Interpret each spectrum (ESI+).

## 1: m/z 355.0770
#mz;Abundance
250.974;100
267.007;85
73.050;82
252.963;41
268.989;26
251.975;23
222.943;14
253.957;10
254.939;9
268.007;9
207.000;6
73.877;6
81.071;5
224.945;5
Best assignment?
Likely inorganic or metal-containing ion. Eluted at 790 s.

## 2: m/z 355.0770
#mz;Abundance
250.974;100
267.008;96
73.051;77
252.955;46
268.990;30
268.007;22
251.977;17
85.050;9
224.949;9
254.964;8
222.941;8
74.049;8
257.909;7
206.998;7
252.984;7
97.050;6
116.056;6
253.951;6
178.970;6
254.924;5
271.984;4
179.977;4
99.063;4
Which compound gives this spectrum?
Likely inorganic or metal-containing ion. Eluted at 791 s.

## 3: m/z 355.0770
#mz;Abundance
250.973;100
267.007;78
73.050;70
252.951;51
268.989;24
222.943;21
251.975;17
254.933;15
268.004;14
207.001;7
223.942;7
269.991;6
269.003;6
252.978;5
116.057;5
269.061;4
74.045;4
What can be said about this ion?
Likely inorganic or metal-containing ion. Eluted at 791 s.

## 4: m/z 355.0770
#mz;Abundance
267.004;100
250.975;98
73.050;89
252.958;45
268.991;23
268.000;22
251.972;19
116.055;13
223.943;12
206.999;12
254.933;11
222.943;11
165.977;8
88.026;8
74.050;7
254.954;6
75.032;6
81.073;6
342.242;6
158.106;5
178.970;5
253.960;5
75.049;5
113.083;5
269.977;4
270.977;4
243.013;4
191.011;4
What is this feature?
Likely inorganic or metal-containing ion. Eluted at 792 s.

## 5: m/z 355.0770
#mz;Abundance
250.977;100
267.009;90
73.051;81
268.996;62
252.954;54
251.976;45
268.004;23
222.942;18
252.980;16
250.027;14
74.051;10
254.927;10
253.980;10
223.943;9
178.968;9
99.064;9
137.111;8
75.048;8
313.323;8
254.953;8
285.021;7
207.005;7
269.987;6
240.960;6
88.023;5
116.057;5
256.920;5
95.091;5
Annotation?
Likely inorganic or metal-containing ion. Eluted at 792 s.

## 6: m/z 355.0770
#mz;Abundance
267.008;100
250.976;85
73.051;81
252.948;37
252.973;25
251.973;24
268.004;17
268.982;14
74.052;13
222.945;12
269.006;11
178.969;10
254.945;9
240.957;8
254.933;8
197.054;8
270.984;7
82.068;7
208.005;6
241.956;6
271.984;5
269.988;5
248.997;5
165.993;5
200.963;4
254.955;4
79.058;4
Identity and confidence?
Likely inorganic or metal-containing ion. Eluted at 793 s.

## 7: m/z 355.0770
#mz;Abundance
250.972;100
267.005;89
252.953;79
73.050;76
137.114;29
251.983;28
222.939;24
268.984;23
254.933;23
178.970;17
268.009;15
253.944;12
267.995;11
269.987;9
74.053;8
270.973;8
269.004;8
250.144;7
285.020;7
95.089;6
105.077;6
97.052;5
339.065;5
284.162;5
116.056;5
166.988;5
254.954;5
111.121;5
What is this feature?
Likely inorganic or metal-containing ion. Eluted at 793 s.

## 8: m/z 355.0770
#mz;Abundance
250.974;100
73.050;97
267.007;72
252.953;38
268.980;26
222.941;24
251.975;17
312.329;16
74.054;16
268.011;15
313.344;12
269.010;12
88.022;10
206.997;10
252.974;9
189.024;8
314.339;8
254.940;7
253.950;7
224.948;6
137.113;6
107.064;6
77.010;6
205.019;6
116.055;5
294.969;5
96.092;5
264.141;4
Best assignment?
Likely inorganic or metal-containing ion. Eluted at 794 s.

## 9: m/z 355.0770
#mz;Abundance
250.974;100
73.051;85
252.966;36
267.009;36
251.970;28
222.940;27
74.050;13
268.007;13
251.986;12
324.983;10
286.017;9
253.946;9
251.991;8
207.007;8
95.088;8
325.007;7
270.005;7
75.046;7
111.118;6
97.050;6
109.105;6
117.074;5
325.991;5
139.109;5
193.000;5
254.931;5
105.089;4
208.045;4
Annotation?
Likely inorganic or metal-containing ion. This scan alone may not settle the call. Eluted at 801 s.

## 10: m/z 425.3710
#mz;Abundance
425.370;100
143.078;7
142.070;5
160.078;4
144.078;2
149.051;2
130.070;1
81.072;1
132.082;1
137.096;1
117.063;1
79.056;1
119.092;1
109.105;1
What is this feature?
By mass alone: 144.078 C5H10N3O2+, 132.082 C9H10N+. Eluted at 823 s.

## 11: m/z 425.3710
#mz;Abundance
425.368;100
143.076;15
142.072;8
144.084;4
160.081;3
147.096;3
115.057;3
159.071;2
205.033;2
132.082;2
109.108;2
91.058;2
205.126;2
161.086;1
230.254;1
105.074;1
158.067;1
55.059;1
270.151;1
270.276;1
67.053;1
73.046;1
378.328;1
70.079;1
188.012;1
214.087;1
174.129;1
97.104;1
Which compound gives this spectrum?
By mass alone: 174.129 C12H16N+, 132.082 C9H10N+. Eluted at 825 s.

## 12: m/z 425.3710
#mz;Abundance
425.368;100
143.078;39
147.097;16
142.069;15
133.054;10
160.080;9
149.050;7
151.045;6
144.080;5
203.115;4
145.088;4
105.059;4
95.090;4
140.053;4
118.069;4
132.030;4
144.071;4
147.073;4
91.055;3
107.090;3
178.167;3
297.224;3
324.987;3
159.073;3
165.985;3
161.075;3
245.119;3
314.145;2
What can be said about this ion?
By mass alone: 145.088 C7H13O3+, 91.055 C7H7+. Eluted at 826 s.

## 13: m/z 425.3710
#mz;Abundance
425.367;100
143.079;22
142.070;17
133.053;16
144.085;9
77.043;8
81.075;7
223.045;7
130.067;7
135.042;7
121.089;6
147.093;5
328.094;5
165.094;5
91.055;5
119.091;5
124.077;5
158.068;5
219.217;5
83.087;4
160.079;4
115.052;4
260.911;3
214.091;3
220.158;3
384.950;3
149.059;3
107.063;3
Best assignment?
By mass alone: 147.093 C9H11N2+, 124.077 C7H10NO+, 91.055 C7H7+, 83.087 C6H11+. Eluted at 826 s.

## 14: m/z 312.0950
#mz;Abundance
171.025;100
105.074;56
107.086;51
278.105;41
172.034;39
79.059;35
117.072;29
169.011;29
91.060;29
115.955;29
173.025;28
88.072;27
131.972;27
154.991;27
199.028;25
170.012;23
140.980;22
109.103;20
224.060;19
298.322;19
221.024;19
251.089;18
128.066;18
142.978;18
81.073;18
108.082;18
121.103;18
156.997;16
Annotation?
By mass alone: 107.086 C8H11+. Eluted at 844 s.

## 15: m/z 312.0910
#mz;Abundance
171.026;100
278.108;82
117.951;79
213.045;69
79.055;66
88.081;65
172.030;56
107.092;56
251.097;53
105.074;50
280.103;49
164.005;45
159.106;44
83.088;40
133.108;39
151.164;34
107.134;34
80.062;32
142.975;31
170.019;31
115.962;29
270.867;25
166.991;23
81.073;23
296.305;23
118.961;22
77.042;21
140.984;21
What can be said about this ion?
By mass alone: 79.055 C6H7+. Eluted at 852 s.

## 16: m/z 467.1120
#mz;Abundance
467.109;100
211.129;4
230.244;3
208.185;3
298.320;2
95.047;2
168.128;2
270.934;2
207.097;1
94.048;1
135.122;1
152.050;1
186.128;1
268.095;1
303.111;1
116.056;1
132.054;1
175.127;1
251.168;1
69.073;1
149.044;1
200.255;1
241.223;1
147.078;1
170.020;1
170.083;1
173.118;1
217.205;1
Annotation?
By mass alone: 170.083 C8H12NO3+, 147.078 C5H11N2O3+. Eluted at 867 s.

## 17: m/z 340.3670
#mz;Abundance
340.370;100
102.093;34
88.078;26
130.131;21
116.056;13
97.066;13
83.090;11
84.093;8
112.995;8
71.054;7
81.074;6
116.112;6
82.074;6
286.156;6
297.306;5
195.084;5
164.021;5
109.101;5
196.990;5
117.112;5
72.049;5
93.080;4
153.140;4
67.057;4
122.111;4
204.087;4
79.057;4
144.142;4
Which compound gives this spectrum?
By mass alone: 97.066 C6H9O+. Eluted at 877 s.

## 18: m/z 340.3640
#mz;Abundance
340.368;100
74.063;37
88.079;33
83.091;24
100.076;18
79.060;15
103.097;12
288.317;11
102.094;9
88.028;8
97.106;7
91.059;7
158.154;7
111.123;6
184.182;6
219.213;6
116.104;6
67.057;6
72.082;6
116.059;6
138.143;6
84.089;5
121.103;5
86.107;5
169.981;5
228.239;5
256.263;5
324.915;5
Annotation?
By mass alone: 72.082 C4H10N+. Eluted at 878 s.

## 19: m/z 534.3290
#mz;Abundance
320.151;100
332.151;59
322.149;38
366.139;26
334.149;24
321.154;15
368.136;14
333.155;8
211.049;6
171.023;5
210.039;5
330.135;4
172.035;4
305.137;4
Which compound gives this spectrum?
Candidate ion formulas, none certain: C30H48NO5S+ (80% of fragment height). Eluted at 904 s.

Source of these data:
Organism or sample type: Burkholderia glumae
Acquired on: Xevo G2 Q-Tof
Preparation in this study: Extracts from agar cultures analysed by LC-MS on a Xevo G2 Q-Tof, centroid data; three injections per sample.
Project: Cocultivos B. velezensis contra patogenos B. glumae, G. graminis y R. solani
